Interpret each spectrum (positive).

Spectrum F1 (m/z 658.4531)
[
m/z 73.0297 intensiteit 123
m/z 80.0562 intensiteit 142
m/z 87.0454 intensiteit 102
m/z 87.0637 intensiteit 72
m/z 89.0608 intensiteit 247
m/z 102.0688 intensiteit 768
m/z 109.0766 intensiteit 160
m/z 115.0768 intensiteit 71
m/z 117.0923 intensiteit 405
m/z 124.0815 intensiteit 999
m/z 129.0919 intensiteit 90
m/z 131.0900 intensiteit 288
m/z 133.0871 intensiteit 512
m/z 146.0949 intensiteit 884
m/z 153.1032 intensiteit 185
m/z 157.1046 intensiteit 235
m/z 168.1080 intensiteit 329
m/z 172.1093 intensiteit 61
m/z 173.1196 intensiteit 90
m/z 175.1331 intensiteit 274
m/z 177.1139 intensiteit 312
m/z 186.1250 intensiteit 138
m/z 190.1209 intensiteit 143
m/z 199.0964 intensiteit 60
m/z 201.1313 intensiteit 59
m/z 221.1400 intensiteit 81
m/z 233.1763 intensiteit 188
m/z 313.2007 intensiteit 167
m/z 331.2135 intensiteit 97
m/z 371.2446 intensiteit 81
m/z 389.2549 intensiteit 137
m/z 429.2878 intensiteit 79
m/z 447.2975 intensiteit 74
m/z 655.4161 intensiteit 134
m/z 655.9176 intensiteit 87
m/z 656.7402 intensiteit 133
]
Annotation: Low-mass fragments fit 153.1032 C8H13N2O+, 129.0919 C7H13O2+, 109.0766 C6H9N2+, 89.0608 C4H9O2+. RT 421 s.

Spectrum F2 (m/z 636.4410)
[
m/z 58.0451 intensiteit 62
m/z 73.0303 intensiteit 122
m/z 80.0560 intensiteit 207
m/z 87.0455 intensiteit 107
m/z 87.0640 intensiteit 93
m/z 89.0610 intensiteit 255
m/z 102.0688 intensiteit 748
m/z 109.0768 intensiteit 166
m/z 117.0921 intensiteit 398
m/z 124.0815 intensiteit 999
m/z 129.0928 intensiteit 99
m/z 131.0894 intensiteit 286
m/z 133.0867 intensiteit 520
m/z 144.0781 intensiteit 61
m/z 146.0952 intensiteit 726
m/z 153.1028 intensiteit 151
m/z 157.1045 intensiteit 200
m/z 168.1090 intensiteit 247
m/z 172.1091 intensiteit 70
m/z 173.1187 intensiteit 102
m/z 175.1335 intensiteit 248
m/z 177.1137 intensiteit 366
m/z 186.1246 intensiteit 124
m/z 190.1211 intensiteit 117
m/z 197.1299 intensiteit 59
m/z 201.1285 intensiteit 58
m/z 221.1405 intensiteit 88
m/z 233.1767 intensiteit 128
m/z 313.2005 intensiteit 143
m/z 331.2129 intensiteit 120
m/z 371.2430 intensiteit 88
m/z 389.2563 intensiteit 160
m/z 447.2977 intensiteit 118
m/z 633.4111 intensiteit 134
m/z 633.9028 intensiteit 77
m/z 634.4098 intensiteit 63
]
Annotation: Low-mass fragments fit 153.1028 C8H13N2O+, 117.0921 C6H13O2+, 109.0768 C6H9N2+. RT 422 s.

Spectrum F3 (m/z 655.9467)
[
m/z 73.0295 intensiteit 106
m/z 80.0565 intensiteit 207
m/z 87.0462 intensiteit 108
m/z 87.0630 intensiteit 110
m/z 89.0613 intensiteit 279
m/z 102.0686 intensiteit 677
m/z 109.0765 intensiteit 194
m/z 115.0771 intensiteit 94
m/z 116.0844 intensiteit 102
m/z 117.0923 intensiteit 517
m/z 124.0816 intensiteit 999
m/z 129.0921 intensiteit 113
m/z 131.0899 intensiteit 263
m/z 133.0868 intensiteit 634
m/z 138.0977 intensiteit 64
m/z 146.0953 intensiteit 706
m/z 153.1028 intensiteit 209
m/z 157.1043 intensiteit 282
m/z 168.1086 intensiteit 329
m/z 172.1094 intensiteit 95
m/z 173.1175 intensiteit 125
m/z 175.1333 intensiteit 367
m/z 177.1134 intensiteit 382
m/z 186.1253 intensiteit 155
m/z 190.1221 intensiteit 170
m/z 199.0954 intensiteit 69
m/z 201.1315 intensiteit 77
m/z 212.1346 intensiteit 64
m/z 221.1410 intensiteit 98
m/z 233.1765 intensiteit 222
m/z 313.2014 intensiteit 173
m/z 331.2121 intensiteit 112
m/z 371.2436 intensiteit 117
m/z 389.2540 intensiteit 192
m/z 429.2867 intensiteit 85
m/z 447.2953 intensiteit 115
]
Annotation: Low-mass fragments fit 153.1028 C8H13N2O+, 129.0921 C7H13O2+, 109.0765 C6H9N2+, 73.0295 C3H5O2+. RT 422 s.

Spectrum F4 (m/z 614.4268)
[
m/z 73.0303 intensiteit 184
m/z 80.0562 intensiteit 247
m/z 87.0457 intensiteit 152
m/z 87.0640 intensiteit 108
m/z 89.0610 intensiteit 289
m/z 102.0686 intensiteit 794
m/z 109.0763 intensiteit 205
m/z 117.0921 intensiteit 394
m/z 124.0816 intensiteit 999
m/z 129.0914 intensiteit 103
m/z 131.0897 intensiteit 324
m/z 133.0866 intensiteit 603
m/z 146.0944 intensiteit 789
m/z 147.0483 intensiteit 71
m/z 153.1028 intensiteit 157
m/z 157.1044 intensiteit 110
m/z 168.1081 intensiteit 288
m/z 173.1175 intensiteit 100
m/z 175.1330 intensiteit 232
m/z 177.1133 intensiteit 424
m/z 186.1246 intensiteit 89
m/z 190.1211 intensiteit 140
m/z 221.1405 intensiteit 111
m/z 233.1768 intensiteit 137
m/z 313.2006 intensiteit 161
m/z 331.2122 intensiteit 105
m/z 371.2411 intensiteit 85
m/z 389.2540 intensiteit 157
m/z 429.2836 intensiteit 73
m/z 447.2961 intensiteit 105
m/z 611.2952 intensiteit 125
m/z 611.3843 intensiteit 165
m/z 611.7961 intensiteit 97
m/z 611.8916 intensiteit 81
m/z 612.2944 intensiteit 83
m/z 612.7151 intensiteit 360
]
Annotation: Low-mass fragments fit 153.1028 C8H13N2O+, 129.0914 C7H13O2+, 117.0921 C6H13O2+, 109.0763 C6H9N2+. RT 423 s.

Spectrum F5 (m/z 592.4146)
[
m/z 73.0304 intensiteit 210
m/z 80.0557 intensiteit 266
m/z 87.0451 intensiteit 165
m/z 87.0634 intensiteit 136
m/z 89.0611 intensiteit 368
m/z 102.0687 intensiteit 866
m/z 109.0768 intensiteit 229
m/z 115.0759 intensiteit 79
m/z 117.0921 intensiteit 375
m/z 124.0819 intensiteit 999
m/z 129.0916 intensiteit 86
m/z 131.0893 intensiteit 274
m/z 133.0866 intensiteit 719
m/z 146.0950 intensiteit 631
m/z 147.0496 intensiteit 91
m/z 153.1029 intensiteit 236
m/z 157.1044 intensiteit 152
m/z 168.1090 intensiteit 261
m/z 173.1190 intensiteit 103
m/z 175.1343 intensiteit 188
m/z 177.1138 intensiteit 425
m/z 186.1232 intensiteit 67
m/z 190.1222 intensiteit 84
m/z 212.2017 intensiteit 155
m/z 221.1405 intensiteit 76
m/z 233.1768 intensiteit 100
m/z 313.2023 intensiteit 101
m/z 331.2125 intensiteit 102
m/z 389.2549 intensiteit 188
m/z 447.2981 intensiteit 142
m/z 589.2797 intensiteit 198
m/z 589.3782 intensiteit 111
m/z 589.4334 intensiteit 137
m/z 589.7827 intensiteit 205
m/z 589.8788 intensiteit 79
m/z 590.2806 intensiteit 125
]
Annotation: Low-mass fragments fit 153.1029 C8H13N2O+, 129.0916 C7H13O2+, 117.0921 C6H13O2+, 115.0759 C6H11O2+, 109.0768 C6H9N2+, 87.0451 C4H7O2+. RT 424 s.

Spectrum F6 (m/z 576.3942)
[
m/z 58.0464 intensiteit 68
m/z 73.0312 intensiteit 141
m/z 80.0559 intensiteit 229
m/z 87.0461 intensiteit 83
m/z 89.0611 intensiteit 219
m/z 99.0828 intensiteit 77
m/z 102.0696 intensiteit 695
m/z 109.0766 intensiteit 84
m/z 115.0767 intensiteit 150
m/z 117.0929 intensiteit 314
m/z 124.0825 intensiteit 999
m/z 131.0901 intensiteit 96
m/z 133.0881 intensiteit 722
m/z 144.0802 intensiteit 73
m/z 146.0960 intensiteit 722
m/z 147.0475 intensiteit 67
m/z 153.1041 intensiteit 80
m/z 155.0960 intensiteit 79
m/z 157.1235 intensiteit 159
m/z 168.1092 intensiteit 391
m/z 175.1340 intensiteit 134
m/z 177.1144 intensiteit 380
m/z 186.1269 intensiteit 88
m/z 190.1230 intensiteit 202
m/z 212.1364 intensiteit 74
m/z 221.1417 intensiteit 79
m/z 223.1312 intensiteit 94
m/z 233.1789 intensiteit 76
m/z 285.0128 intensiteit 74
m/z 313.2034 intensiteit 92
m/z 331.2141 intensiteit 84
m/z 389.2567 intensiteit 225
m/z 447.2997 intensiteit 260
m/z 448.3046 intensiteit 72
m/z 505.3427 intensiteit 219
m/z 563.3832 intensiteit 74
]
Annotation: Low-mass fragments fit 146.0960 C10H12N+, 144.0802 C10H10N+, 109.0766 C6H9N2+. RT 429 s.

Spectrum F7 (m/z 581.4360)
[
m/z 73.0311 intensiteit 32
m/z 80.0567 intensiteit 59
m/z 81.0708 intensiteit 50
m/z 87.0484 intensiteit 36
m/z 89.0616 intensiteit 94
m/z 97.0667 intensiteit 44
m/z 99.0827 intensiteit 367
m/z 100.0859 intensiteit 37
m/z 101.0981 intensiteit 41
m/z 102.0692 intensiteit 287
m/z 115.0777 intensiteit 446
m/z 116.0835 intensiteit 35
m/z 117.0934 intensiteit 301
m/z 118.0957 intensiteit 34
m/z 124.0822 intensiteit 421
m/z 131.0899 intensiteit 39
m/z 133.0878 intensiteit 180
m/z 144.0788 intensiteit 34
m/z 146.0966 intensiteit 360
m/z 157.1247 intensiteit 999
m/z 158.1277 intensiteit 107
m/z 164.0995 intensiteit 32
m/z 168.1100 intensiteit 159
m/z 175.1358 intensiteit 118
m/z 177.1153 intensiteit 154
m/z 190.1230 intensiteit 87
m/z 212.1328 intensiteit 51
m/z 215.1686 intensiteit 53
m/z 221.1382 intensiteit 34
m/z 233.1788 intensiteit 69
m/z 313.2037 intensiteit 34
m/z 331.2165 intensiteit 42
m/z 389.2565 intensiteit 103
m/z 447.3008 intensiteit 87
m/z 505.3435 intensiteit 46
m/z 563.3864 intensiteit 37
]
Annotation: Low-mass fragments fit 146.0966 C10H12N+, 81.0708 C6H9+. RT 430 s.

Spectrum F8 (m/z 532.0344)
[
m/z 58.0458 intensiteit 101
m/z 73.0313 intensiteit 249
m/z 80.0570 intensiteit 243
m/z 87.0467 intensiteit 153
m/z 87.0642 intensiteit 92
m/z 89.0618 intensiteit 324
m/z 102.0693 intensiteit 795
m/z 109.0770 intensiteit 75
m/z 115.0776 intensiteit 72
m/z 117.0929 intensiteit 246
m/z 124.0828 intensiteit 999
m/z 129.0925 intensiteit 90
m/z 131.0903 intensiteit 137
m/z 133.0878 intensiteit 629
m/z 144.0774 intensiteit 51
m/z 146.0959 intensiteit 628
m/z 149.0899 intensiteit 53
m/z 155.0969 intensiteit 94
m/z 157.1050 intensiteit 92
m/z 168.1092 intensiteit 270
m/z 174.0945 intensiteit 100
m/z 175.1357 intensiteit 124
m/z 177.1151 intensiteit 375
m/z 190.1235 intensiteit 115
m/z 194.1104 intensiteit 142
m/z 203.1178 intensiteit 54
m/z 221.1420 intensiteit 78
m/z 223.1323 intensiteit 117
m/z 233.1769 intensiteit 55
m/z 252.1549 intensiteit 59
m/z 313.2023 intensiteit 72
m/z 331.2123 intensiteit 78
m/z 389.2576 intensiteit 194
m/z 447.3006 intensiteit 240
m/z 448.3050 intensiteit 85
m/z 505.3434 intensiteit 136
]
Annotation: Low-mass fragments fit 146.0959 C10H12N+, 109.0770 C6H9N2+. RT 430 s.

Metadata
Source given for the study: food metagenome
Acquired on: maXis
Study design: Untargeted LC-MS/MS metabolomics of non-fermented liquid foods and beverages such as sauces, juices, milks and sodas, from the Global FoodOmics project. Samples are ethanol extracts of diverse food items, with blanks and a standard mix as controls.
Extract: ethanol
Method: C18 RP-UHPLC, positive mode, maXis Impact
Data set: GFOP - Food - Plate8 normalLQ
Repository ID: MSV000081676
